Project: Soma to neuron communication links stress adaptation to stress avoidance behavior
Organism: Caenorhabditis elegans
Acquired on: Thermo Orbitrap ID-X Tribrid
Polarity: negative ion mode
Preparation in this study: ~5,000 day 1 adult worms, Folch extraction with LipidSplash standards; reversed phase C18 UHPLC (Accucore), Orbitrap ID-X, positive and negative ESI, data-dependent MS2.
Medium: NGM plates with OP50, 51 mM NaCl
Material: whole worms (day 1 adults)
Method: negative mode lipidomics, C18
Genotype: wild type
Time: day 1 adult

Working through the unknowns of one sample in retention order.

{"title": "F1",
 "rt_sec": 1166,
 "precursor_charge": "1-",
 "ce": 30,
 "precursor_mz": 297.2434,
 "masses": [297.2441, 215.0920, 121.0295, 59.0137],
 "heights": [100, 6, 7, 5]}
Ion formula probably C18H33O3-.

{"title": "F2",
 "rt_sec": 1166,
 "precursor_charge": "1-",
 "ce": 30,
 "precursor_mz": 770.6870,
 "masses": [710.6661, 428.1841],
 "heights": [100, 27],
 "assignment": ["C44H88NO5-", ""]}
Ion formula probably C46H92NO7-. Likely class: Sphingolipids. A better scan would help confirm this.

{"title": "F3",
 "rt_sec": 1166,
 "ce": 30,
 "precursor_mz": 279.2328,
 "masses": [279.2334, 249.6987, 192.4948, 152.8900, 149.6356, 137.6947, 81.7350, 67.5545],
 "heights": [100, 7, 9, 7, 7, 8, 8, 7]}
Ion formula probably C18H31O2-. This ion alone may not settle the call.

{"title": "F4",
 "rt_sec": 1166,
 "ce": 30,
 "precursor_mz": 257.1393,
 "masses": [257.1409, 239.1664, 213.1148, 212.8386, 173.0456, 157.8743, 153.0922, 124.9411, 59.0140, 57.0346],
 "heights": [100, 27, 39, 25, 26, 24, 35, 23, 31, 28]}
Composition C13H21O5-; not identified further. A better scan would help confirm this. The spectrum may be mixed.

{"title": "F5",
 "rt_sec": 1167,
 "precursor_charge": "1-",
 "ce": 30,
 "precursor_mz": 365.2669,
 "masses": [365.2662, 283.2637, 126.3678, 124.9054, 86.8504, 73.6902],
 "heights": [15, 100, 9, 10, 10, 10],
 "assignment": ["C20H38NaO4- precursor", "C18H35O2-", "", "", "", ""]}
Ion formula probably C20H38NaO4-. This ion alone may not settle the call.

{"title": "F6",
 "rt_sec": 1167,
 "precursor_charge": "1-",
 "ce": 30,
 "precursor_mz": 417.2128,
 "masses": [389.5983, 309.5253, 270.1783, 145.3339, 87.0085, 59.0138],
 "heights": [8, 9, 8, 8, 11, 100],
 "assignment": ["", "", "", "", "C3H3O3-", "C2H3O2-"]}
Composition C20H33O9-; not identified further. A better scan would help confirm this. The spectrum may be mixed.

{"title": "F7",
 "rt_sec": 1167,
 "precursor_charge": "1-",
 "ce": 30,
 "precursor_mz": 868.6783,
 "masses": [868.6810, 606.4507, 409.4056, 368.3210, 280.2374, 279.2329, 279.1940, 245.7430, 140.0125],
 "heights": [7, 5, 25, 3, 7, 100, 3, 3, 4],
 "assignment": ["C50H95NO8P- precursor", "C32H65NO7P-", "C27H53O2-", "", "", "C18H31O2-", "", "", ""]}
Ion formula probably C50H95NO8P-.

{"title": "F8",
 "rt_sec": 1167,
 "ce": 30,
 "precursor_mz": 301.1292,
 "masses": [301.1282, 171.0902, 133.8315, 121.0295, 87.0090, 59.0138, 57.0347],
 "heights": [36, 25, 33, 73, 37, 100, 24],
 "assignment": ["C14H21O7- precursor", "", "", "C7H5O2-", "C3H3O3-", "C2H3O2-", "C3H5O-"]}
Ion formula probably C14H21O7-. The spectrum may be mixed.

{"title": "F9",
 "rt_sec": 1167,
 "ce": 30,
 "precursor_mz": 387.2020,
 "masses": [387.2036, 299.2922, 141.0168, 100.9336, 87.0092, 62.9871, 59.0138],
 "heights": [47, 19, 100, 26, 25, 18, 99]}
Ion formula probably C19H31O8-. This ion alone may not settle the call. The spectrum may be mixed.

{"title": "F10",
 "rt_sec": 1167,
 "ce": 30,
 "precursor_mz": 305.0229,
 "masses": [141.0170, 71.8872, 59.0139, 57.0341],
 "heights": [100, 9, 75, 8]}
Probably not a sample metabolite as such: salt cluster ion, C8H12O8Na3-. The spectrum may be mixed.

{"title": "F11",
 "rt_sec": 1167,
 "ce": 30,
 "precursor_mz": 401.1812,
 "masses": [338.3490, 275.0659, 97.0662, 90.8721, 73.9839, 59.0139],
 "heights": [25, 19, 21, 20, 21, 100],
 "assignment": ["", "", "C6H9O-", "", "", "C2H3O2-"]}
Ion formula probably C19H29O9-. The spectrum may be mixed.

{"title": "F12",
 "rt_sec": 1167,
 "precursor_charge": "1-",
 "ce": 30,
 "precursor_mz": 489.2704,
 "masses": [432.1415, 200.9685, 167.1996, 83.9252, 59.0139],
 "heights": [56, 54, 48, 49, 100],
 "assignment": ["", "", "", "", "C2H3O2-"]}
Ion formula probably C24H41O10-. A better scan would help confirm this. The spectrum may be mixed.

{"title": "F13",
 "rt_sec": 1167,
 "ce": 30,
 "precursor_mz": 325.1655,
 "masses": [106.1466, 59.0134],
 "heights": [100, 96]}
Ion formula probably C17H25O6-. This ion alone may not settle the call. The spectrum may be mixed.

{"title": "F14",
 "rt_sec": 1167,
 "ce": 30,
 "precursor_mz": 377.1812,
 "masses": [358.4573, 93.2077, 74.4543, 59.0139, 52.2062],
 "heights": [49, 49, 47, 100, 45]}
Ion formula probably C17H29O9-. A better scan would help confirm this. Much of the strong signal is not assigned to this ion. The spectrum may be mixed.

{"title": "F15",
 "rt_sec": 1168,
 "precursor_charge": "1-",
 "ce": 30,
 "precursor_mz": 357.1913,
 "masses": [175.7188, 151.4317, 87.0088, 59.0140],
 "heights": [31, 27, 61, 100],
 "assignment": ["", "", "C3H3O3-", "C2H3O2-"]}
Composition C18H29O7-; not identified further. The spectrum may be mixed.

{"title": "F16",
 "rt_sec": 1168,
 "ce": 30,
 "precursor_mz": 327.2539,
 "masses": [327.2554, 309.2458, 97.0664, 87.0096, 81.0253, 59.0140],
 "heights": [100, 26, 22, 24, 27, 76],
 "assignment": ["C19H35O4- precursor", "", "C6H9O-", "C3H3O3-", "", "C2H3O2-"]}
Composition C19H35O4-; not identified further. A better scan would help confirm this. The spectrum may be mixed.

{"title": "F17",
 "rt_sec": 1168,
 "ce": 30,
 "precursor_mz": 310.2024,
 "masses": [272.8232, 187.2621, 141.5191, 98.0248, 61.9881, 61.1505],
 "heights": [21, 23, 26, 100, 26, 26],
 "assignment": ["", "", "", "C4H4NO2-", "", ""]}
Ion formula probably C17H28NO4-. A better scan would help confirm this.

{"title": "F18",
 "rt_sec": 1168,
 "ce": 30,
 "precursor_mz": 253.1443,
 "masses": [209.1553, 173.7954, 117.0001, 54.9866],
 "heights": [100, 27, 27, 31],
 "assignment": ["C13H21O2-", "", "", ""]}
C14H21O4-; most likely C14H22O4 as [M-H]-. No structure assigned. The spectrum may be mixed.
Chance of each structure for C14H22O4 [M-H]-: 26% C=C1C(=O)OC(CCCCCCCC)C1C(=O)O; 3% 4-methyl-2-octyl-5-oxo-2H-furan-3-carboxylic acid, CCCCCCCCC1OC(=O)C(C)=C1C(=O)O; 71% other

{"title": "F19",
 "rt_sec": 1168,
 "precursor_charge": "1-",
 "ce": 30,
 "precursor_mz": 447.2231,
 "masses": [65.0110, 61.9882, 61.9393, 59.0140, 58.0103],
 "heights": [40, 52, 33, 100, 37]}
Ion formula probably C21H35O10-. Much of the strong signal is not assigned to this ion. The spectrum may be mixed.
